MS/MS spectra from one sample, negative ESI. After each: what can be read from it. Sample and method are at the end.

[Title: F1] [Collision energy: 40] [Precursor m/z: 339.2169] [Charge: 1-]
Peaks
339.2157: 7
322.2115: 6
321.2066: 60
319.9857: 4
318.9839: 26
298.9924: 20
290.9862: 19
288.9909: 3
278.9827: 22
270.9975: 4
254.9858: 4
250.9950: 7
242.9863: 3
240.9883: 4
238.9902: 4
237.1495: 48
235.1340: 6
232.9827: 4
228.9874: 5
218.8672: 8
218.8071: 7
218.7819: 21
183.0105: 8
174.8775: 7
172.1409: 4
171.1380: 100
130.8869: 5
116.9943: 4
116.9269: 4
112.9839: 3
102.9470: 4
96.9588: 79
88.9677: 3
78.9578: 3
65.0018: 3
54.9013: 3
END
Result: Best ion formula, uncertain: C19H31O5-. The spectrum may be mixed. It comes off at 7.0 min.
Peak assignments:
- m/z 171.1380 C10H19O2- (loss of C9H12O3)
- m/z 237.1495 C14H21O3- (loss of C5H10O2)
- m/z 321.2066 C19H29O4- (loss of H2O)
- m/z 339.2157 C19H31O5- (precursor)

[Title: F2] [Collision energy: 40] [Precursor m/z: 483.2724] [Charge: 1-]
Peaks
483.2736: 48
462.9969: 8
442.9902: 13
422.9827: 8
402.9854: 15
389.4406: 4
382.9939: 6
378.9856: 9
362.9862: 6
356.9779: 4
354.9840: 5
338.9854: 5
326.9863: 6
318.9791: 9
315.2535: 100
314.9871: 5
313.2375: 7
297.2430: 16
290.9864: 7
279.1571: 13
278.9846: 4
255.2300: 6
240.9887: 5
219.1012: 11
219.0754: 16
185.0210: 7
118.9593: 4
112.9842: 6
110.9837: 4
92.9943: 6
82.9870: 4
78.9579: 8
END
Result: Best ion formula, uncertain: C22H44O9P-. The spectrum may be mixed. It comes off at 7.1 min.
Peak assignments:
- m/z 78.9579 O3P-
- m/z 110.9837 CH4O4P-
- m/z 185.0210 C4H10O6P-
- m/z 219.1012 C13H15O3-
- m/z 255.2300 C16H31O2-
- m/z 297.2430 C18H33O3- (loss of C4H11O6P)
- m/z 313.2375 C18H33O4- (loss of C4H11O5P)
- m/z 315.2535 C18H35O4- (loss of C4H9O5P)
- m/z 483.2736 C22H44O9P- (precursor)

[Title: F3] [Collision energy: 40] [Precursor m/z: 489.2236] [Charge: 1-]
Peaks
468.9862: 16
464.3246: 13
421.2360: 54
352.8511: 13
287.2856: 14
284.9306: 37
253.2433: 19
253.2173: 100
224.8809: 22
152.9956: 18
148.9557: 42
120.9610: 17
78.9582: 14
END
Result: Best ion formula, uncertain: C21H39NaO9P-. Another ion of the same compound would help confirm this. The spectrum may be mixed. It comes off at 7.5 min.

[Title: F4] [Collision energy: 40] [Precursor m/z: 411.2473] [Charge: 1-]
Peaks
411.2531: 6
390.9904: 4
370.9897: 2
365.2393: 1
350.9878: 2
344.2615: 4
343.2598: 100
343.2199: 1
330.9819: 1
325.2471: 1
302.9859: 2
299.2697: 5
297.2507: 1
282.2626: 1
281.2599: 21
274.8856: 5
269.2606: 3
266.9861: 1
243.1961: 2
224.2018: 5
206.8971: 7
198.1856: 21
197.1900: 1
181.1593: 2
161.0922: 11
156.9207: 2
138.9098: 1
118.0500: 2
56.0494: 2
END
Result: Likely formula C18H36N2O4 ([M-H+HCOONa]-, ion C19H36N2NaO6-). Another ion of the same compound would help confirm this. It comes off at 7.3 min.
Peak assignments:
- m/z 161.0922 C6H13N2O3-
- m/z 198.1856 C12H24NO-
- m/z 224.2018 C14H26NO- (loss of C5H10NNaO5)
- m/z 299.2697 C17H35N2O2- (loss of C2HNaO4)
- m/z 343.2598 C18H35N2O4- (loss of CHNaO2)

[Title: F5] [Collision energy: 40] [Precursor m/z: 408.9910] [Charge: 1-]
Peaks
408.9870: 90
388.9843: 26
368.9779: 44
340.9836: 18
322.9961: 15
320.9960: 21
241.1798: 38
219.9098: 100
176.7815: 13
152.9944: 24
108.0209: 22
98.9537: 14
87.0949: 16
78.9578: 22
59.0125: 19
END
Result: Formula: undetermined. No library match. The spectrum may be mixed. It comes off at 7.3 min.

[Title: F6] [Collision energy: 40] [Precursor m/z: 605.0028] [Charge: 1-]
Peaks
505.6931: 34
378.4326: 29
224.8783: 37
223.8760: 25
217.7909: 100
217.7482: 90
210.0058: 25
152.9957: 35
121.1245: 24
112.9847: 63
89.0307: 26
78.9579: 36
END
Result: Reads as inorganic or metal-containing ion. It comes off at 7.3 min.

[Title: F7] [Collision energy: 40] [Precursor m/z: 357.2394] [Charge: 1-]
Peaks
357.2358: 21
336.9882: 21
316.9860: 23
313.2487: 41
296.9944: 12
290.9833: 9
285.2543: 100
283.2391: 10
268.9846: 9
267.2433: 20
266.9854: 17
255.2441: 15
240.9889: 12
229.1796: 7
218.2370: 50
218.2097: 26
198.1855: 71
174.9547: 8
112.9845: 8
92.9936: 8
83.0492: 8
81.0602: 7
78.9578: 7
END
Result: Neutral losses: CO2 to 313.2487. Formula: undetermined. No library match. The spectrum may be mixed. It comes off at 7.4 min.

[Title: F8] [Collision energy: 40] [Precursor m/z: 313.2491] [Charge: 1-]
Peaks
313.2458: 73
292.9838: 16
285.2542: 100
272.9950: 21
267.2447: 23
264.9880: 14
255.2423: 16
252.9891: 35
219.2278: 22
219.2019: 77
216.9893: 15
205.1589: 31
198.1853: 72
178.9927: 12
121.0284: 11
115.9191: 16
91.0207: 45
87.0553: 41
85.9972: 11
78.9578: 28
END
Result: Neutral losses: CO to 285.2542. Formula: undetermined. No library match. The spectrum may be mixed. It comes off at 7.5 min.

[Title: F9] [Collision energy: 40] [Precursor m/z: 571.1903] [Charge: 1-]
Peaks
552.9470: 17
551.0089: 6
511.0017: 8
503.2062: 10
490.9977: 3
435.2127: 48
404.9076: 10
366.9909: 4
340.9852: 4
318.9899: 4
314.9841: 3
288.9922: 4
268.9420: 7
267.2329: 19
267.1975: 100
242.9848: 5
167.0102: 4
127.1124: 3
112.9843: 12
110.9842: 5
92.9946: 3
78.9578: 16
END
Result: Tentative formulas, best first: C21H36N2O14P- (75% of fragment height). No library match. The spectrum may be mixed. It comes off at 7.0 min.

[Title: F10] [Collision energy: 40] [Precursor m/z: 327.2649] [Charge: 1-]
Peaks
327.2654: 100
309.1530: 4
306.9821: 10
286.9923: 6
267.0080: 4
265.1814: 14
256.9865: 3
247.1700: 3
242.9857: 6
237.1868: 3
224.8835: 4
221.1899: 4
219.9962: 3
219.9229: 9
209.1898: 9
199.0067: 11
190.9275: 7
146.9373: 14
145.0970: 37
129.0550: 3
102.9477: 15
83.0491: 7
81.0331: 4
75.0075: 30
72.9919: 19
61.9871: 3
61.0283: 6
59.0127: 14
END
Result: Tentative formulas, best first: C18H35N2O3- (46% of fragment height). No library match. The spectrum may be mixed. It comes off at 7.2 min.

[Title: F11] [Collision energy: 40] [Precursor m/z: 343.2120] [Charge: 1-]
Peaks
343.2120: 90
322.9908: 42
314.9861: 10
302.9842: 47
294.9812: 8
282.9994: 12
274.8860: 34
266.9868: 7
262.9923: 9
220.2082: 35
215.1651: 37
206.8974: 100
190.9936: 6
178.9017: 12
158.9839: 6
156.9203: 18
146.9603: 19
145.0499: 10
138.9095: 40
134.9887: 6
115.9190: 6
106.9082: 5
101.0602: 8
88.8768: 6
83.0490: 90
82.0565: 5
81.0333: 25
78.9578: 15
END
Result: Best ion formula, uncertain: C18H31O6-. Much of the strong signal is not assigned to this ion. The spectrum may be mixed. It comes off at 7.1 min.

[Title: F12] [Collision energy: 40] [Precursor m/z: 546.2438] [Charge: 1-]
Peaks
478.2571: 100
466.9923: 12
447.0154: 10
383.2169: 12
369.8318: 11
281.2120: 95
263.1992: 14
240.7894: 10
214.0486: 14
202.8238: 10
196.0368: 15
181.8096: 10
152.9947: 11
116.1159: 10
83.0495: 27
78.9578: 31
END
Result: A weak lead: PE 17:1, C22H42NO8P, [M-H+HCOONa]-. Another ion of the same compound would help confirm this. It comes off at 7.6 min.
Peak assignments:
- m/z 78.9578 O3P-
- m/z 83.0495 C5H7O-
- m/z 214.0486 C12H8NO3-
- m/z 281.2120 C17H29O3-

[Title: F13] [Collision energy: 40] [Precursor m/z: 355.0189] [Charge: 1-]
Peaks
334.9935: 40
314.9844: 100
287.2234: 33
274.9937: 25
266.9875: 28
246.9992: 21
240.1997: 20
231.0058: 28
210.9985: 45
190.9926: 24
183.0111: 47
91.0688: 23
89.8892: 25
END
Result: Tentative formulas, best first: C10H16N2O6PS2- (65% of fragment height). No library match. The spectrum may be mixed. It comes off at 7.5 min.

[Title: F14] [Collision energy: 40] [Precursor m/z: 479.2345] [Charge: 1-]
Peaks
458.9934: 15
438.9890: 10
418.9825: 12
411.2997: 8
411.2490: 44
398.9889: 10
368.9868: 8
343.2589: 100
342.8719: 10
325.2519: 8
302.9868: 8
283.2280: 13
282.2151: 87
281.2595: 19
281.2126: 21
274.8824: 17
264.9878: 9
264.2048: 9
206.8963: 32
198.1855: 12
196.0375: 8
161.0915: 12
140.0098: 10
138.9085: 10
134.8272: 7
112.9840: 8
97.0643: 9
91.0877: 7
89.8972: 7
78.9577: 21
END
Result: Formula: undetermined. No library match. The spectrum may be mixed. It comes off at 7.3 min.

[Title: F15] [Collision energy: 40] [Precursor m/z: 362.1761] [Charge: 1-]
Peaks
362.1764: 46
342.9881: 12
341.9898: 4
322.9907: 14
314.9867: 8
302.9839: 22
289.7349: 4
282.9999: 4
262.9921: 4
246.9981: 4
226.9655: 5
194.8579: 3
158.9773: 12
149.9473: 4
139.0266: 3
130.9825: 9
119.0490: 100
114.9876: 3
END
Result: Tentative formulas, best first: C23H24NO3- (23% of fragment height). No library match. It comes off at 6.9 min.

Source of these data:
Sample origin: Edwardsiella tarda
MS platform: Agilent 6470A
Treatment: control (no arginine)
Medium: M9 minimal medium
Strain: ATCC 15947
Material: Bacterial cells
Time: 5 h
Sample: chromatography: Normal phase; Agilent ZORBAX Eclipse Plus C18 (100 x 2.1 mm, 3.5 µm)
Study: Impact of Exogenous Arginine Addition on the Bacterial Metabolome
